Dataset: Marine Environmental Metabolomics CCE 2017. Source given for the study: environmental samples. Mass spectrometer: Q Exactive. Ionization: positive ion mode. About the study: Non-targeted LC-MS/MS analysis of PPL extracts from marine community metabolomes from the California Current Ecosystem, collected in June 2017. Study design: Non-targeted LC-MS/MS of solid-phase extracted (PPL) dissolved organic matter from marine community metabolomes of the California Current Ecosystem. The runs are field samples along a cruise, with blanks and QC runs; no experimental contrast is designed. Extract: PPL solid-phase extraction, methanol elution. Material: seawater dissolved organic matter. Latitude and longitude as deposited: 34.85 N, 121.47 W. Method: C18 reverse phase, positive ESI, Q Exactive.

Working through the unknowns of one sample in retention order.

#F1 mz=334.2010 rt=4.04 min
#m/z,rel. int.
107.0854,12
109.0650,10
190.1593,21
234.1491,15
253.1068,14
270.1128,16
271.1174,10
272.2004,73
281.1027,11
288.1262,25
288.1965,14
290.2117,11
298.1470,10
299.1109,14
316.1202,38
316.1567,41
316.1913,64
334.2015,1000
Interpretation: Low-mass fragments fit 109.0650 C7H9O+, 107.0854 C8H11+.

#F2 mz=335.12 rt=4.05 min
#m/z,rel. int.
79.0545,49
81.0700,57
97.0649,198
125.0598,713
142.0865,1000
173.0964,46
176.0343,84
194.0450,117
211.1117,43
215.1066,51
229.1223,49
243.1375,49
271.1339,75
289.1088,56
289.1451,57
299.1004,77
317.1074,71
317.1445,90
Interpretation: Low-mass fragments fit 142.0865 C7H12NO2+, 125.0598 C7H9O2+, 97.0649 C6H9O+, 81.0700 C6H9+.

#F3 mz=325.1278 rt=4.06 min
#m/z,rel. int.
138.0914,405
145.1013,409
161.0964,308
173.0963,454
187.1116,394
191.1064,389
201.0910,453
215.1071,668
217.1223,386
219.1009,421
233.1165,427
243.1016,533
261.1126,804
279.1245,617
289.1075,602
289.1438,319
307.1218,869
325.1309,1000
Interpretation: Low-mass fragments fit 138.0914 C8H12NO+.

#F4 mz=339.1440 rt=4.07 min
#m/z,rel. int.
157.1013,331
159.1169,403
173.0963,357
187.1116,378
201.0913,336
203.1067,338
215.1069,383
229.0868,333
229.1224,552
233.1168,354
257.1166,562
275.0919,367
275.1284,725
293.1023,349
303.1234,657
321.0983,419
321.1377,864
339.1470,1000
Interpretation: Low-mass fragments fit 159.1169 C12H15+.

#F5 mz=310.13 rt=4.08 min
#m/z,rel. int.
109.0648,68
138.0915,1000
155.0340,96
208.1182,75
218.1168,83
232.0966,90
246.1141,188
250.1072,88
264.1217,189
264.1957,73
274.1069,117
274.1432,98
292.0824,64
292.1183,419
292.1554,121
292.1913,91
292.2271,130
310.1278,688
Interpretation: Low-mass fragments fit 155.0340 C7H7O4+, 138.0915 C8H12NO+, 109.0648 C7H9O+.

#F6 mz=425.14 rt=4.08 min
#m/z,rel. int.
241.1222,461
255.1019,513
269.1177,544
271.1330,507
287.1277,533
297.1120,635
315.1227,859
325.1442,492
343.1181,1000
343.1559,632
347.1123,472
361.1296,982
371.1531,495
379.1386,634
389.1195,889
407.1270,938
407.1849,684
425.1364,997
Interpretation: Reads as calcium adduct ion (CaC15H31NO8S+). A better scan would help confirm this. Confidence 0.69.

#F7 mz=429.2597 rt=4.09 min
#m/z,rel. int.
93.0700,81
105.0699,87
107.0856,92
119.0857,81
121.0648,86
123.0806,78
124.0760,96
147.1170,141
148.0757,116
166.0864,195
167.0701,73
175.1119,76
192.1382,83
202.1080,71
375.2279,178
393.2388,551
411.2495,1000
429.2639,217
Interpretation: Low-mass fragments fit 147.1170 C11H15+, 124.0760 C7H10NO+, 123.0806 C8H11O+, 121.0648 C8H9O+, 119.0857 C9H11+, 107.0856 C8H11+, 105.0699 C8H9+, 93.0700 C7H9+.

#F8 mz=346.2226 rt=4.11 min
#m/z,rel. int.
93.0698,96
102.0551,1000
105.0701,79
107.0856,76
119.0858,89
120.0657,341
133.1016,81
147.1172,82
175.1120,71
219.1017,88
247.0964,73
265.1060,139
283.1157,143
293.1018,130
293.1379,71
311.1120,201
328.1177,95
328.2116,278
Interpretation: Low-mass fragments fit 120.0657 C4H10NO3+, 119.0858 C9H11+, 107.0856 C8H11+, 105.0701 C8H9+, 102.0551 C4H8NO2+, 93.0698 C7H9+.

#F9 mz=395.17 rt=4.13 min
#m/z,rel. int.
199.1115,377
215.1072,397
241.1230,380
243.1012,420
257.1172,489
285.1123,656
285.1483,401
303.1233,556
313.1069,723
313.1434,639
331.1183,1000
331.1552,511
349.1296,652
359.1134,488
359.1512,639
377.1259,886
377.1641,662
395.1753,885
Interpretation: No annotation.

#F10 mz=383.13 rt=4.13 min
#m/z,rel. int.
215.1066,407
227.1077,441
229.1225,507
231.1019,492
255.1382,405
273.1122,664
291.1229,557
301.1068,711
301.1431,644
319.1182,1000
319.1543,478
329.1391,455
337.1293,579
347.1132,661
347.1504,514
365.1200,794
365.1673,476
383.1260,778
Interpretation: Reads as calcium adduct ion (CaC18H28O4Cl+). Confidence 0.62.

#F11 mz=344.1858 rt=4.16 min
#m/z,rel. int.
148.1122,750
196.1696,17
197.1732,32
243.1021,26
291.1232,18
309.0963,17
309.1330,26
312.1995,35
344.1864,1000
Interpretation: Low-mass fragments fit 148.1122 C10H14N+.

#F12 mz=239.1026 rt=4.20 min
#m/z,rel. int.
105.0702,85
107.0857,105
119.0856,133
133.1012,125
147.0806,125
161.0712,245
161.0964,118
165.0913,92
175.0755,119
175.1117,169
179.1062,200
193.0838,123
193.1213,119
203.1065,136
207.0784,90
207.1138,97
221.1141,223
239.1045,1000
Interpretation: Low-mass fragments fit 119.0856 C9H11+, 107.0857 C8H11+, 105.0702 C8H9+.

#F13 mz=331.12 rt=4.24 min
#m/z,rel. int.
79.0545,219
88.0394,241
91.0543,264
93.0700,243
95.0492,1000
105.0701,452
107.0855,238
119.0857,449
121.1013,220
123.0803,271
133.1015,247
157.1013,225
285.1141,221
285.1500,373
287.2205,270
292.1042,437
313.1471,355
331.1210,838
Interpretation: Low-mass fragments fit 123.0803 C8H11O+, 121.1013 C9H13+, 119.0857 C9H11+, 107.0855 C8H11+, 105.0701 C8H9+, 95.0492 C6H7O+, 93.0700 C7H9+, 91.0543 C7H7+, 88.0394 C3H6NO2+, 79.0545 C6H7+.

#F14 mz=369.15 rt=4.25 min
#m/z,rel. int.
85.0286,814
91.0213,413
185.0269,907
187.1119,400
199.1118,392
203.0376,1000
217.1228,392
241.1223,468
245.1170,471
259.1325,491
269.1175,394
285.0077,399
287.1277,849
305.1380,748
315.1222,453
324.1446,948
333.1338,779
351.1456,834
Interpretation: Reads as calcium adduct ion (CaC18H30O3Cl+). Confidence 0.50.

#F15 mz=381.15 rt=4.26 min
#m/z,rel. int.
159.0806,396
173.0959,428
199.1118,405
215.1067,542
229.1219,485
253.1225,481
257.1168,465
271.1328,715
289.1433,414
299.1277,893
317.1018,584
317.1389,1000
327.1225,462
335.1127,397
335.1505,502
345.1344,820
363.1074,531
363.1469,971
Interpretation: Reads as calcium adduct ion (CaC14H31NO6S+). Confidence 0.53.

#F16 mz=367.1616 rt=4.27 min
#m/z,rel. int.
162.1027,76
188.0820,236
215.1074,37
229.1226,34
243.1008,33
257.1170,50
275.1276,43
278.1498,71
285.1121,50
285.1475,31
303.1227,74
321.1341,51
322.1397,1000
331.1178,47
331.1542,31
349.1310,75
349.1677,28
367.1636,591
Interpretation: Low-mass fragments fit 162.1027 C9H12N3+.

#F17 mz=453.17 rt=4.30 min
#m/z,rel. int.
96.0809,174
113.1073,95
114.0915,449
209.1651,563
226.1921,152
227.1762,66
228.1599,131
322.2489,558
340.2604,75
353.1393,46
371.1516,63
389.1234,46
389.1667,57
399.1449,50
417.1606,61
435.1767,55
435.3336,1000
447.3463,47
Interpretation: Low-mass fragments fit 114.0915 C6H12NO+, 113.1073 C6H13N2+, 96.0809 C6H10N+.

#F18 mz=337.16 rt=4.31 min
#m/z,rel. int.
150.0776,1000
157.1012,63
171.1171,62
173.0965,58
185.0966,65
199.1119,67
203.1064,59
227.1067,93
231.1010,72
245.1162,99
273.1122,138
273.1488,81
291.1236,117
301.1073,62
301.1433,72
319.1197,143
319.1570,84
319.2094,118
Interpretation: Reads as calcium adduct ion (CaC13H31NO4S+). Confidence 0.59.

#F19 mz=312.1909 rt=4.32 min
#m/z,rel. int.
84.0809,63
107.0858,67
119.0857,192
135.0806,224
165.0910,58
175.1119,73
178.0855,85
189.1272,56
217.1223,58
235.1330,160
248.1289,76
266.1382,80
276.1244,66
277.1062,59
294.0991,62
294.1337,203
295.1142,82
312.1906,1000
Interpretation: Low-mass fragments fit 135.0806 C9H11O+, 119.0857 C9H11+, 107.0858 C8H11+, 84.0809 C5H10N+.

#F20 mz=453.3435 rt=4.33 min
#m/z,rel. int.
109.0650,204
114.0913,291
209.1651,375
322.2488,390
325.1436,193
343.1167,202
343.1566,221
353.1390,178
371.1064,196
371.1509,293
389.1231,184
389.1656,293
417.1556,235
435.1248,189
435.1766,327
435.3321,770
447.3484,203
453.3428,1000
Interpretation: Low-mass fragments fit 114.0913 C6H12NO+, 109.0650 C7H9O+.

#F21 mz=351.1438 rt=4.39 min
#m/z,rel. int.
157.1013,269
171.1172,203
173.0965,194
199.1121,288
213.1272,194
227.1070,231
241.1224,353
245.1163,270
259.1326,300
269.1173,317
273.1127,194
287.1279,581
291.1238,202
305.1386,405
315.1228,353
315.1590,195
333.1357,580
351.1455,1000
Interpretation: Low-mass fragments fit 171.1172 C13H15+.

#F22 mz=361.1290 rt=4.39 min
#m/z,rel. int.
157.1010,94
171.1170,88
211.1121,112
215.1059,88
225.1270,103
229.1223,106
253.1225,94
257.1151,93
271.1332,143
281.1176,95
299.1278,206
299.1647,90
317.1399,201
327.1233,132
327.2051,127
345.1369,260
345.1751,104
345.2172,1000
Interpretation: Low-mass fragments fit 171.1170 C13H15+.

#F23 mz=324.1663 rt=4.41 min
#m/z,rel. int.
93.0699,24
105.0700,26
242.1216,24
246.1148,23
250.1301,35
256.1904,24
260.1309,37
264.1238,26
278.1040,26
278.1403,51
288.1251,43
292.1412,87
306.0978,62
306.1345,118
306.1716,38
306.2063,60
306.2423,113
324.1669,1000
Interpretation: Low-mass fragments fit 105.0700 C8H9+, 93.0699 C7H9+.

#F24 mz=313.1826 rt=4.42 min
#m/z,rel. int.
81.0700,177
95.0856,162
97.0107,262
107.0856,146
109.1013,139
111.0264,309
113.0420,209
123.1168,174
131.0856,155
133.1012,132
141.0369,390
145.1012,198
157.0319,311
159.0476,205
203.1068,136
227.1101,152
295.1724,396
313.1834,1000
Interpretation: Low-mass fragments fit 123.1168 C9H15+, 109.1013 C8H13+, 107.0856 C8H11+, 95.0856 C7H11+, 81.0700 C6H9+.

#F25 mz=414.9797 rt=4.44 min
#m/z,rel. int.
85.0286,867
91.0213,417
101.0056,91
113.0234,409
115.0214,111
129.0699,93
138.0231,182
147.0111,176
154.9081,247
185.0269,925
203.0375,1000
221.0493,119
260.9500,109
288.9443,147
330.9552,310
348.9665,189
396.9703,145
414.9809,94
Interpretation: Low-mass fragments fit 129.0699 C10H9+, 113.0234 C5H5O3+, 85.0286 C4H5O2+.
